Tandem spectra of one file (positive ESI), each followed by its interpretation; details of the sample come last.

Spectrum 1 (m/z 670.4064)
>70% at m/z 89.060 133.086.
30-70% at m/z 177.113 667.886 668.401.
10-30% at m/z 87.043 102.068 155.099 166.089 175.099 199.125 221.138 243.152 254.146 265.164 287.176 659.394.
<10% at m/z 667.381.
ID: Fragments with one fitting formula: 133.086 C6H13O3+, 89.060 C4H9O2+, 87.043 C4H7O2+. No confident formula. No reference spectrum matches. Observed at 225 s.

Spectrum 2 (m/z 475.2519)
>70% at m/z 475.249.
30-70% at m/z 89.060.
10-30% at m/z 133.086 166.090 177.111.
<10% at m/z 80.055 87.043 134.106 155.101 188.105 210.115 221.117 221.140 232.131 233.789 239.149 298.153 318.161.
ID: Ion C21H40NaO10+, likely [M+Na]+ of C21H40O10; structure open. Another ion of the same compound would help confirm this. Observed at 226 s.

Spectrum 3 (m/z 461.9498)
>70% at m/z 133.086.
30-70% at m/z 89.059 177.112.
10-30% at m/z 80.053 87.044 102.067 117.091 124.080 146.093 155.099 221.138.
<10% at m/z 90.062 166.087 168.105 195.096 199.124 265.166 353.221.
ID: Fragments with one fitting formula: 133.086 C6H13O3+, 89.059 C4H9O2+, 87.044 C4H7O2+. No confident formula. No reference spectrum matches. Observed at 226 s.

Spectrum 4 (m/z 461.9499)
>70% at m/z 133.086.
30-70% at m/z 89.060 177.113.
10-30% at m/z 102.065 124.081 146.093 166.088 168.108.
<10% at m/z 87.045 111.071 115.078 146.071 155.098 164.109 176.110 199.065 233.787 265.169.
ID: Fragments with one fitting formula: 133.086 C6H13O3+, 102.065 C3H8N3O+, 89.060 C4H9O2+. No confident formula. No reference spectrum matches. Observed at 227 s.

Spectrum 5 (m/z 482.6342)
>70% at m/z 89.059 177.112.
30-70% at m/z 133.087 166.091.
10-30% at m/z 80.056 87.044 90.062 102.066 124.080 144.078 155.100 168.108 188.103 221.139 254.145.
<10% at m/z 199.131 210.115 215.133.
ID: Fragments with one fitting formula: 89.059 C4H9O2+, 87.044 C4H7O2+. No confident formula. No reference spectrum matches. Observed at 228 s.

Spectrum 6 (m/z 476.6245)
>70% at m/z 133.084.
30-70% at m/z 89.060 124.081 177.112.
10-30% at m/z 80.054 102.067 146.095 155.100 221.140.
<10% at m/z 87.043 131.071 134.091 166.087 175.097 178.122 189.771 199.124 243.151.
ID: Fragments with one fitting formula: 131.071 C6H11O3+, 89.060 C4H9O2+, 87.043 C4H7O2+. No confident formula. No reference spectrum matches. Observed at 228 s.

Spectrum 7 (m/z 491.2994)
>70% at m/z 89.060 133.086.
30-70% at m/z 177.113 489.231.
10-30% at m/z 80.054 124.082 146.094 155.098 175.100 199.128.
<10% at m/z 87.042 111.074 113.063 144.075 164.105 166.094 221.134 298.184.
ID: Ion formula probably C28H43O7+. Another ion of the same compound would help confirm this. Observed at 229 s.

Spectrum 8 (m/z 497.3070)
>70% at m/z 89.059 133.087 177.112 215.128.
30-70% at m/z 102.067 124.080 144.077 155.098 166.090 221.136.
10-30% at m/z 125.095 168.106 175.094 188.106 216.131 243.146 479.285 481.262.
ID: Fragments with one fitting formula: 133.087 C6H13O3+, 89.059 C4H9O2+. No confident formula. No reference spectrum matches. Observed at 230 s.

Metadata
Source: Homo sapiens
MS platform: maXis impact HD
Sample: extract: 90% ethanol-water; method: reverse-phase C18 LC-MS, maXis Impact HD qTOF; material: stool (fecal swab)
Dataset: American Gut Phase 1 - Metabolomics
MassIVE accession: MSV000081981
